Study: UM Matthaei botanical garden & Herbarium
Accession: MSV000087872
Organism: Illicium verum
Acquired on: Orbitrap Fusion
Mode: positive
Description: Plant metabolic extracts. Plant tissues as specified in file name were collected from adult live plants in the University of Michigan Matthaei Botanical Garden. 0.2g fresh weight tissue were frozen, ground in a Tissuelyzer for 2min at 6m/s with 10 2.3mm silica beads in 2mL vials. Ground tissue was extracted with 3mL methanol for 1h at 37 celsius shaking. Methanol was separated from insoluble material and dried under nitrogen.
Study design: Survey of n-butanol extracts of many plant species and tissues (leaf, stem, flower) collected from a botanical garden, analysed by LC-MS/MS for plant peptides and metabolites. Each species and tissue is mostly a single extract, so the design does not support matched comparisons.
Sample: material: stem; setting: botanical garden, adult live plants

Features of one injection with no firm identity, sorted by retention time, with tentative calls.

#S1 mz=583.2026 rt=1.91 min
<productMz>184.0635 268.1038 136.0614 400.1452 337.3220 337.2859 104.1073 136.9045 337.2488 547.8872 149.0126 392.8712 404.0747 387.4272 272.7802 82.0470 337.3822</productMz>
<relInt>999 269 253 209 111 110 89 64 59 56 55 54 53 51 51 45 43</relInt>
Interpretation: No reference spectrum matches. Formula: undetermined. Low-mass fragments fit 136.0614 C5H6N5+, 104.1073 C5H14NO+.

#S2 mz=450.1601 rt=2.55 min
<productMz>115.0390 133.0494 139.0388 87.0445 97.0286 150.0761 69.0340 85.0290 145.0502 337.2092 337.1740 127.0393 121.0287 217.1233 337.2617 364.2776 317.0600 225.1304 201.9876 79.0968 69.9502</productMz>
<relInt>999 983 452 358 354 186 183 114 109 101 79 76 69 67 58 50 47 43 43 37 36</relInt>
<annotation>"C5H7O3+" "C5H9O4+" "C7H7O3+" "C4H7O2+" "C5H5O2+" "C5H12NO4+" "C4H5O+" "C4H5O2+" "C6H9O4+" "" "" "C6H7O3+" "C7H5O2+" "" "" "" "" "" "" "" ""</annotation>
Interpretation: Tentatively O=C(O)c1ccc(OC2OC(COC3OCC(O)(CO)C3O)C(O)C(O)C2O)cc1 or a related isomer (C18H24O12, [M+NH4]+). (p = 0.52).
Candidates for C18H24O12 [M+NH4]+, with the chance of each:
  Apiosylglucosyl 4-hydroxybenzoate, O=C(OC1OC(COC2OCC(O)(CO)C2O)C(O)C(O)C1O)c1ccc(O)cc1: 24%
  O=C(O)c1ccc(OC2OC(COC3OCC(O)(CO)C3O)C(O)C(O)C2O)cc1: 10%
  O=C(O)c1ccc(OC2OC(CO)C(O)C(O)C2OC2OCC(O)(CO)C2O)cc1 (in silico): 5%
  none of these: 61%

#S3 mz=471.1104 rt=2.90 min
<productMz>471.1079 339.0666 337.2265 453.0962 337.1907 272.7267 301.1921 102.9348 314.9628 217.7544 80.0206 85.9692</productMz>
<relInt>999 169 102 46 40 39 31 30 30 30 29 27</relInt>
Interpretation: Ion formula probably C18H24NaO13+.

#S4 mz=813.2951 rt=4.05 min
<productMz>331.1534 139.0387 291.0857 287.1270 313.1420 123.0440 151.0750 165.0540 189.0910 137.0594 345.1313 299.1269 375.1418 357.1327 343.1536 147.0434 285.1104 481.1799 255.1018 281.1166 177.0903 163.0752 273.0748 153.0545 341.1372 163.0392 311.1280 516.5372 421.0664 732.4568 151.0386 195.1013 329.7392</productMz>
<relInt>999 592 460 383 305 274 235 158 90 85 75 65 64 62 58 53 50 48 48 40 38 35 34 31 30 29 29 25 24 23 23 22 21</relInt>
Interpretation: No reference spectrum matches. Formula: undetermined. Low-mass fragments fit 139.0387 C7H7O3+, 123.0440 C7H7O2+.

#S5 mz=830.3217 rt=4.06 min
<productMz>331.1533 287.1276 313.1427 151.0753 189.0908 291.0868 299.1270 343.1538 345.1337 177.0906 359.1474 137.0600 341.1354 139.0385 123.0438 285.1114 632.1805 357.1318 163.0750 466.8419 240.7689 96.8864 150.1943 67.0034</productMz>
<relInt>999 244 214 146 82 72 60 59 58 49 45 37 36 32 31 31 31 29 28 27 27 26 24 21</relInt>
<annotation>"C19H23O5+" "C17H19O4+" "C19H21O4+" "C9H11O2+" "C12H13O2+" "C15H15O6+" "C18H19O4+" "C20H23O5+" "C19H21O6+" "C11H13O2+" "" "" "" "" "" "" "" "" "" "" "" "" "" ""</annotation>
Interpretation: Ion formula probably C39H53NNaO17+. Another ion of the same compound would help confirm this. (p = 0.59)

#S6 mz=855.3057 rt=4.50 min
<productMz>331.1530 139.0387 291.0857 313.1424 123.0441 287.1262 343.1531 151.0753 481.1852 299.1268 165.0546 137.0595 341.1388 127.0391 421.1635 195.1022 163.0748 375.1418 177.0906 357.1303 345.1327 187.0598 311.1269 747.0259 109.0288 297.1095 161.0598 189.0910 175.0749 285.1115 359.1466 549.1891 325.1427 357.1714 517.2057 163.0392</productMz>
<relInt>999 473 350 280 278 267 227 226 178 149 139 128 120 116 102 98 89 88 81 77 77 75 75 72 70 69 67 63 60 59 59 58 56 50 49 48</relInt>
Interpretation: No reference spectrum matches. Formula: undetermined. Low-mass fragments fit 151.0753 C9H11O2+, 139.0387 C7H7O3+, 137.0595 C8H9O2+, 127.0391 C6H7O3+, 123.0441 C7H7O2+, 109.0288 C6H5O2+.

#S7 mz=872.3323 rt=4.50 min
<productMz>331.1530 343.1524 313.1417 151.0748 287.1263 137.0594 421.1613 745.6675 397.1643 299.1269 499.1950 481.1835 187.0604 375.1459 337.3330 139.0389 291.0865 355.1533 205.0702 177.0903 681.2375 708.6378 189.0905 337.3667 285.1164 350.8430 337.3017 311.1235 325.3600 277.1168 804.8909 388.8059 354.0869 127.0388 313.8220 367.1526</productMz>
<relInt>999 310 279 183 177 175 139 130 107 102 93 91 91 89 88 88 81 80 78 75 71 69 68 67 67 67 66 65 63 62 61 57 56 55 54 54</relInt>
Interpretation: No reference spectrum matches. Formula: undetermined. Low-mass fragments fit 139.0389 C7H7O3+, 127.0388 C6H7O3+.

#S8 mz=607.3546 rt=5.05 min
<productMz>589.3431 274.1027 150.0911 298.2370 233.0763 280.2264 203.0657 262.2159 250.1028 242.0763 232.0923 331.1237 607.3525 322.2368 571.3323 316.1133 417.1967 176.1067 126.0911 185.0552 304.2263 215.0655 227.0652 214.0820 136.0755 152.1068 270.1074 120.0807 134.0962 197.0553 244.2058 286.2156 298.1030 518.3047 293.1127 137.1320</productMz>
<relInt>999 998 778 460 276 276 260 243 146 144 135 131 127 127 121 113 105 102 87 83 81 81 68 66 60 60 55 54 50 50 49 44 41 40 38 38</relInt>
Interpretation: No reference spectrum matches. Formula: undetermined. Low-mass fragments fit 152.1068 C9H14NO+, 150.0911 C9H12NO+, 136.0755 C8H10NO+, 126.0911 C7H12NO+, 120.0807 C8H10N+.

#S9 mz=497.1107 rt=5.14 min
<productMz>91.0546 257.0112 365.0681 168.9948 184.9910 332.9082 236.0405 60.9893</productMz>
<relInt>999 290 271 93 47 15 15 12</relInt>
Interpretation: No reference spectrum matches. Formula: undetermined. Losses from the precursor: C5H8O4 to 365.0681. Low-mass fragments fit 91.0546 C7H7+.

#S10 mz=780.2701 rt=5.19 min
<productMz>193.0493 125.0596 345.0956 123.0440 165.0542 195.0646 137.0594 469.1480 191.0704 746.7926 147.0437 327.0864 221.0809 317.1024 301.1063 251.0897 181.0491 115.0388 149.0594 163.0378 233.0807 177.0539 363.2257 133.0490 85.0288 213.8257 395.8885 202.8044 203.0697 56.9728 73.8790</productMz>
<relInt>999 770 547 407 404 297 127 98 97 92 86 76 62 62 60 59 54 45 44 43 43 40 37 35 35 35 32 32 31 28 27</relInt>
<annotation>"C10H9O4+" "C7H9O2+" "C18H17O7+" "C7H7O2+" "C9H9O3+" "C10H11O4+" "C8H9O2+" "C25H25O9+" "C11H11O3+" "" "C9H7O2+" "C18H15O6+" "C12H13O4+" "C17H17O6+" "C17H17O5+" "" "C9H9O4+" "C5H7O3+" "C9H9O2+" "" "C13H13O4+" "" "" "" "" "" "" "" "" "" ""</annotation>
Interpretation: Ion C36H46NO18+, likely [M+NH4]+ of C36H42O18; structure open. (p = 0.88)

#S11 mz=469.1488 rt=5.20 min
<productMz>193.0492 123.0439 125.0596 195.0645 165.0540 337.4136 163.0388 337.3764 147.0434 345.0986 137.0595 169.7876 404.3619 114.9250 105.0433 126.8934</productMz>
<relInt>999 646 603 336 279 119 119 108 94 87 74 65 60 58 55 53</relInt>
<annotation>"C10H9O4+" "C7H7O2+" "C7H9O2+" "C10H11O4+" "C9H9O3+" "" "C9H7O3+" "" "C9H7O2+" "" "C8H9O2+" "" "" "" "" ""</annotation>
Interpretation: Ion formula probably C25H25O9+. (p = 0.61)

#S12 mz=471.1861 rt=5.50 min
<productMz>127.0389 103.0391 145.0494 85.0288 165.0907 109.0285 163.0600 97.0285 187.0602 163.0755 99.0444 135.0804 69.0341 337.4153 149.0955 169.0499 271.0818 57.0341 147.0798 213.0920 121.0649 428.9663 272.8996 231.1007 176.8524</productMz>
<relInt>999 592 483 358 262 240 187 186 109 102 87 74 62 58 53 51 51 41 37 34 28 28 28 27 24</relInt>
<annotation>"C6H7O3+" "C4H7O3+" "C6H9O4+" "C4H5O2+" "C10H13O2+" "C6H5O2+" "C6H11O5+" "C5H5O2+" "C8H11O5+" "C10H11O2+" "C5H7O2+" "C9H11O+" "C4H5O+" "" "C10H13O+" "C8H9O4+" "C12H15O7+" "C3H5O+" "" "" "" "" "" "" ""</annotation>
Interpretation: Ion formula probably C22H31O11+. (p = 0.51)

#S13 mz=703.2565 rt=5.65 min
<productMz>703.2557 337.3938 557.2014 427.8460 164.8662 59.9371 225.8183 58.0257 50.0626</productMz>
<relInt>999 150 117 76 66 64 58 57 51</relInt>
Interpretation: The ion is C33H44NaO15+. Another ion of the same compound would help confirm this.

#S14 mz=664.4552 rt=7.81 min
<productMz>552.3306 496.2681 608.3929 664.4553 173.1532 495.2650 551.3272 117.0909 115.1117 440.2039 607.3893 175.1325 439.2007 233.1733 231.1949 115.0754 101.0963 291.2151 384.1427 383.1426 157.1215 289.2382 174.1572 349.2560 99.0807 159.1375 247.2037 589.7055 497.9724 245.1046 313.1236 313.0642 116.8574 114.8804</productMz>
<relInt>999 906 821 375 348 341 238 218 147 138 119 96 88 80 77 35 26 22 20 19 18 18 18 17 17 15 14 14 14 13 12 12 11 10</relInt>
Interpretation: The ion is C42H64O4P+. The selected precursor is its M+1 isotope peak.

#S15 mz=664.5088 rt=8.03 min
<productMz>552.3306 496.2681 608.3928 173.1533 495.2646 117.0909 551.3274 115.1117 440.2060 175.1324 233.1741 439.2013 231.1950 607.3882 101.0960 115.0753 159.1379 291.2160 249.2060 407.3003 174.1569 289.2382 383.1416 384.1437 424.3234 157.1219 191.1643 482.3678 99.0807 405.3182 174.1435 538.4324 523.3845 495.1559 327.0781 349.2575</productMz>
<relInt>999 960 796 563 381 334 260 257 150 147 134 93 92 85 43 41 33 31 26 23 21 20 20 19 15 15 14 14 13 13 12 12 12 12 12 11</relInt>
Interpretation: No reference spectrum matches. Formula: undetermined. Low-mass fragments fit 173.1533 C10H21O2+, 117.0909 C6H13O2+, 115.1117 C7H15O+.

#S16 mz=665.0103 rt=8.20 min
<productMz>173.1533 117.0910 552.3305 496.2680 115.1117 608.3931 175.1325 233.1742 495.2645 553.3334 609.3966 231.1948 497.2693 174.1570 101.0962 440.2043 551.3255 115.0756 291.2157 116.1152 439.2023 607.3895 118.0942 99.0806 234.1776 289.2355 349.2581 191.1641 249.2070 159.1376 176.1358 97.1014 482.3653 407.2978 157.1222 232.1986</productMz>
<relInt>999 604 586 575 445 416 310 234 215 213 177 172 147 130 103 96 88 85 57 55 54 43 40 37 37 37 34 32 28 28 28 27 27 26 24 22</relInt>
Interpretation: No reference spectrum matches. Formula: undetermined. Low-mass fragments fit 173.1533 C10H21O2+, 117.0910 C6H13O2+, 115.1117 C7H15O+, 115.0756 C6H11O2+, 101.0962 C6H13O+.

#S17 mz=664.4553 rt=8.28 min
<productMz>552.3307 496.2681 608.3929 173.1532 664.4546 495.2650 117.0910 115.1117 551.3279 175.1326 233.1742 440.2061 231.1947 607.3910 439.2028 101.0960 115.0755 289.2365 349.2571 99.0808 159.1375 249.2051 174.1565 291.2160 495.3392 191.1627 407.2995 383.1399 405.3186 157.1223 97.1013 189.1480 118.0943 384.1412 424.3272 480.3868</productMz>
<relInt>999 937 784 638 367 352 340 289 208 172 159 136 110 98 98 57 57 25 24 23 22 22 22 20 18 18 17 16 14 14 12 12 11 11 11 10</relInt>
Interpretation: The ion is C42H64O4P+. The selected precursor is its M+1 isotope peak.
